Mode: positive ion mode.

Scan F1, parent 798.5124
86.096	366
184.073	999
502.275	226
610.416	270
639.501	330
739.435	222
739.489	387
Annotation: Ion C46H73NO8P+, likely [M+H-H2O]+ of C46H74NO9P; structure open. Eluted at 5.4 min.
Assigned peaks: 86.096: C5H12N+ | 184.073: C5H15NO4P+ | 610.416: C38H59O4P+• | 739.435: C43H64O8P+ (C3H9N lost) | 739.489: C44H70NO6P+•

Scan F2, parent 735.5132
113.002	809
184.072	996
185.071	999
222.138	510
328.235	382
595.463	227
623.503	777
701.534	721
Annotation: Probably SM 36:7;O3, C41H71N2O7P, as [M+H]+. A better scan would help confirm this. Eluted at 5.7 min.
Assigned peaks: 184.072: C5H15NO4P+ | 185.071: C11H9N2O+

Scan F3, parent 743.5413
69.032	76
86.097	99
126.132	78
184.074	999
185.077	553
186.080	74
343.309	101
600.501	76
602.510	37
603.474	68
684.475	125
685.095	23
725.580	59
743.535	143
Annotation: Tentative composition C40H76N2O8P+. Eluted at 6.3 min.
Assigned peaks: 69.032: C4H5O+ | 86.097: C5H12N+ | 184.074: C12H10NO+ | 343.309: C23H39N2+ | 600.501: C38H66NO4+ | 684.475: C38H69O8P+• | 743.535: C40H76N2O8P+ precursor

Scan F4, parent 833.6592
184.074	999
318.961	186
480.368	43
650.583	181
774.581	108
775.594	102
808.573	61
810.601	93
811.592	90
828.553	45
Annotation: Tentatively the lipid SM 44:6;O2 (C49H89N2O6P, [M+H]+). Eluted at 6.8 min.
Assigned peaks: 184.074: C5H15NO4P+ | 774.581: C46H81NO6P+ (C3H9N lost) | 775.594: C47H84O6P+ (C2H6N2 lost)

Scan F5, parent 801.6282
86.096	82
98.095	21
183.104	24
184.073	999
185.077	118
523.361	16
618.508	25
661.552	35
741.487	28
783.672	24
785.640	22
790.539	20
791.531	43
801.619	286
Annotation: Tentative composition C45H87NO8P+. Eluted at 6.8 min.

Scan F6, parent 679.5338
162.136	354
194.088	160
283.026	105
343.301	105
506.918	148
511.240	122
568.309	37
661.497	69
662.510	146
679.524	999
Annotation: Tentative composition C42H72NaO5+. Another ion of the same compound would help confirm this. Eluted at 6.9 min.

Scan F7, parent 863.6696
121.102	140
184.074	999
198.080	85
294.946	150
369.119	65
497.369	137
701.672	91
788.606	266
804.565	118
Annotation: Tentative composition C50H92N2O7P+. Eluted at 6.9 min.
Assigned peaks: 369.119: C16H22N2O6P+ | 497.369: C24H54N2O6P+ | 788.606: C48H85O6P+•

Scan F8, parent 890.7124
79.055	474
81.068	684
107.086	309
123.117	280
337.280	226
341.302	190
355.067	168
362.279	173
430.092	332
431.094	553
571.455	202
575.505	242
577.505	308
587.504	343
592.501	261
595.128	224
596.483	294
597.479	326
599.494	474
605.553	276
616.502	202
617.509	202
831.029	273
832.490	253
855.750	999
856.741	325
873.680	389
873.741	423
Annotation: Neutral losses: NH3 to 873.680. By mass alone: 123.117 C9H15+, 107.086 C8H11+. Formula: undetermined. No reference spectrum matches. Eluted at 7.3 min.

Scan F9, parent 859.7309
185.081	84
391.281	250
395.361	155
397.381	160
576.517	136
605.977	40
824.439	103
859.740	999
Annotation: Tentative composition C49H100N2O7P+. A better scan would help confirm this. Eluted at 7.5 min.

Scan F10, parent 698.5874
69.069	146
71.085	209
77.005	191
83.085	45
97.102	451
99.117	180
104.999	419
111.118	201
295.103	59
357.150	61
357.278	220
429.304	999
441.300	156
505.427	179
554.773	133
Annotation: By mass alone: 99.117 C7H15+, 71.085 C5H11+, 69.069 C5H9+. Formula: undetermined. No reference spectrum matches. Eluted at 8.5 min.

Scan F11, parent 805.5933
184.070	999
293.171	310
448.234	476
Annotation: Tentative composition C46H82N2O7P+. Eluted at 8.7 min.

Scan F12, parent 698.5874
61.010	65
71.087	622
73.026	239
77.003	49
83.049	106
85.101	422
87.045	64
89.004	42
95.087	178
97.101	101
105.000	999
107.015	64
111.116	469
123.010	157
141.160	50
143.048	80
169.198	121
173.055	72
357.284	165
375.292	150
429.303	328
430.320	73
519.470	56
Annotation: By mass alone: 173.055 C6H9N2O4+, 111.116 C8H15+, 97.101 C7H13+, 87.045 C4H7O2+, 85.101 C6H13+. Formula: undetermined. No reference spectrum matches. Eluted at 8.9 min.

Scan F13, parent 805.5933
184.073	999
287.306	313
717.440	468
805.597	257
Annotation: Tentatively the lipid SM 41:7;O3 (C46H81N2O7P, [M+H]+). Eluted at 10.4 min.
Assigned peaks: 184.073: C5H15NO4P+ | 287.306: C17H39N2O+

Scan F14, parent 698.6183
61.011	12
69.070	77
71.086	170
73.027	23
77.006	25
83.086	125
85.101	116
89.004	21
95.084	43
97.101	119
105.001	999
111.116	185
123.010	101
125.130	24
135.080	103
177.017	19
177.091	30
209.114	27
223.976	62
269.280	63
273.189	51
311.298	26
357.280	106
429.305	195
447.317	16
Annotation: By mass alone: 111.116 C8H15+, 97.101 C7H13+, 85.101 C6H13+, 83.086 C6H11+, 71.086 C5H11+, 69.070 C5H9+. Formula: undetermined. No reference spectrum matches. Eluted at 10.7 min.

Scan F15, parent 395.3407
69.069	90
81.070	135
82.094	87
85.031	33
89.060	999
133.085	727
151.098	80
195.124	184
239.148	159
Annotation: By mass alone: 89.060 C4H9O2+, 81.070 C6H9+, 69.069 C5H9+. Often a marker: 89.060 (polyethylene glycol unit); isomers are possible. Formula: undetermined. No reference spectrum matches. Eluted at 11.9 min.

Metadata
Mass spectrometer: 6560 Q-TOF LC/MS
Study design: Untargeted LC-HRMS lipidomics platform applied to zebrafish liver tissue.
Preparation in this study: Lipid extraction of zebrafish liver; LC-MS/MS on an Agilent 6560 ion mobility Q-TOF, MS2 acquisition of pooled QC samples.
Run type: pooled QC
Study: Lipidomics of zebrafish liver tissues
